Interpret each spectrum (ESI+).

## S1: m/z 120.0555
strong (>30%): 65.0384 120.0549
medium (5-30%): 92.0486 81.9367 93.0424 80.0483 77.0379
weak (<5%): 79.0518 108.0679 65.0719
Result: Likely Benzotriazole, c1ccc2n[nH]nc2c1 (C6H5N3, [M+H]+). Likely class: Benzotriazoles. (p = 0.89). Elutes at 9.6 min.
Possible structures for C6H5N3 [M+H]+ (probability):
- Benzotriazole, c1ccc2n[nH]nc2c1 (89%)
- none of these (11%)
Peak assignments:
- 65.0384 C5H5+ (loss of CHN3)
- 120.0549 C6H6N3+ precursor

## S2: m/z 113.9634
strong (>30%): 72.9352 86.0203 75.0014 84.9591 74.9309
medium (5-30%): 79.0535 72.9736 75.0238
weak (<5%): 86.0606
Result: Likely inorganic or metal-containing ion. This scan alone may not settle the call. (p = 0.64). Elutes at 9.5 min.

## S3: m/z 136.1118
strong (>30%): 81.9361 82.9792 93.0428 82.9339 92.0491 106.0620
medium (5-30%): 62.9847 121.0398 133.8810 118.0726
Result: Tentative composition C9H14N+. Some main peaks are unassigned, so the spectrum may be mixed. Elutes at 9.5 min.

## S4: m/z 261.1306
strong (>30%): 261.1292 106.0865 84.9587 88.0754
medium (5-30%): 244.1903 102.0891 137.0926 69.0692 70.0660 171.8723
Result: Small ions: 106.0865 C4H12NO2+, 88.0754 C4H10NO+, 69.0692 C5H9+. Formula: undetermined. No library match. Elutes at 9.6 min.

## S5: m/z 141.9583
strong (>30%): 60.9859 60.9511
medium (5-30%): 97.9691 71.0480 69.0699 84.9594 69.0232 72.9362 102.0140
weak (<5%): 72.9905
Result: Likely inorganic or metal-containing ion. This scan alone may not settle the call. (p = 0.78). Elutes at 9.6 min.

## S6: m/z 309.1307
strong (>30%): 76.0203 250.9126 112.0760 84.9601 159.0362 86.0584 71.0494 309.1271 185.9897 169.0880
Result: Small ions: 112.0760 C6H10NO+, 71.0494 C4H7O+. Formula: undetermined. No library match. Elutes at 9.6 min.

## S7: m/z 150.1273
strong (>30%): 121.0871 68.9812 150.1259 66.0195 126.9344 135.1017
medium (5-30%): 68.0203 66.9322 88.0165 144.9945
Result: Formula: undetermined. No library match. Elutes at 9.5 min.

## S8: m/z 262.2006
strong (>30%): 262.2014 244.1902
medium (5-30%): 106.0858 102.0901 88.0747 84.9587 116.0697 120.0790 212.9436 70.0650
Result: C13H28NO4+; most likely C13H27NO4 as [M+H]+. No structure assigned. Elutes at 9.6 min.

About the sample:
Species: Homo sapiens
Instrument: 6540 Q-TOF LC/MS
Time: 16 h
Treatment: IL-12/IL-18 cytokines
Material: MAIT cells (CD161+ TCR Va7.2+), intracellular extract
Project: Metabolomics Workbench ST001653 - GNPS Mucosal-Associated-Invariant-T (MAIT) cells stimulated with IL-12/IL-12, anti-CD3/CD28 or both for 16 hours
